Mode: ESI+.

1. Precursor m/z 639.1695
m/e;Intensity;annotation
207.0652;100;C11H11O4+
313.0708;73;C17H13O6+
639.1716;44;C32H31O14+ (precursor)
175.0388;41;C10H7O3+
284.0664;13;
147.0436;11;C9H7O2+
314.0740;11;
119.0494;10;C8H7O+
283.0590;10;
391.1022;10;C19H19O9+
208.0688;9;
176.0423;5;
285.0706;5;
134.0600;5;
271.0623;4;
392.1082;4;
582.2914;4;
621.1611;4;
256.0750;3;
255.0659;3;
295.0614;3;
583.3009;3;
433.1100;3;
637.3760;3;
272.0966;3;
315.0745;3;
229.0888;3;
157.0388;2;
150.0925;2;
257.0675;2;
179.0710;2;
133.1027;2;
313.0258;2;
164.0441;2;
258.0710;2;
160.0761;2;
Annotation: Tentatively COc1cc(C=CC(=O)OC2C(c3c(O)cc4oc(-c5ccc(O)cc5)cc(=O)c4c3O)OC(CO)C(O)C2O)cc(OC)c1O or a related isomer (C32H30O14, [M+H]+). Class: Flavonoids. Retention time: 228 s.
Chance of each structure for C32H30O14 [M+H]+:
- COc1cc(C=CC(=O)OC2C(c3c(O)cc4oc(-c5ccc(O)cc5)cc(=O)c4c3O)OC(CO)C(O)C2O)cc(OC)c1O: 18%
- COc1cc(C=CC(=O)OC2C(c3c(O)cc(O)c4c(=O)cc(-c5ccc(O)cc5)oc34)OC(CO)C(O)C2O)cc(OC)c1O (in silico): 4%
- COc1cc(C=CC(=O)OCC2OC(c3c(O)cc(O)c4c(=O)cc(-c5ccc(O)cc5)oc34)C(O)C(O)C2O)cc(OC)c1O (in silico): 3%
- none of these: 75%

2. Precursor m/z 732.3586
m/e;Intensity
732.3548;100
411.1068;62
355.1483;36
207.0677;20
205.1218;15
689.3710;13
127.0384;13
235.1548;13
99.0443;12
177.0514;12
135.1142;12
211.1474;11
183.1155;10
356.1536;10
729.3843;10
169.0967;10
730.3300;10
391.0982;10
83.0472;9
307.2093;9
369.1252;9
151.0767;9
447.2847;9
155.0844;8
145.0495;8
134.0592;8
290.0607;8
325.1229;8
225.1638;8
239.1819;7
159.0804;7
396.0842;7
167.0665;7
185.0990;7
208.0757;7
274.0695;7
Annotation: Small ions: 99.0443 C5H7O2+. No formula scored well. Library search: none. Retention time: 263 s.

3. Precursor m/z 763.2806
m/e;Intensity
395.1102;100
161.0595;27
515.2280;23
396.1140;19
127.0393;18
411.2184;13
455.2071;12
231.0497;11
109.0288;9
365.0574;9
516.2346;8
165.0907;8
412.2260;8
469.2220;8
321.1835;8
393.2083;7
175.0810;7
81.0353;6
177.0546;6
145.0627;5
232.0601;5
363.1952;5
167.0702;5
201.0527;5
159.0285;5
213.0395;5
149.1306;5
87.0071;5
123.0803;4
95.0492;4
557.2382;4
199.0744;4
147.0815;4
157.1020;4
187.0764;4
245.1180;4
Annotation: Small ions: 127.0393 C6H7O3+, 109.0288 C6H5O2+. No formula scored well. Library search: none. Retention time: 271 s.

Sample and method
Sample origin: Citrus sinensis
Acquired on: maXis 4G
Preparation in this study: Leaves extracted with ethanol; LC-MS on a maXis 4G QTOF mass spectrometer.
Method: maXis 4G LC-MS
Material: leaf
Extract: ethanol
Data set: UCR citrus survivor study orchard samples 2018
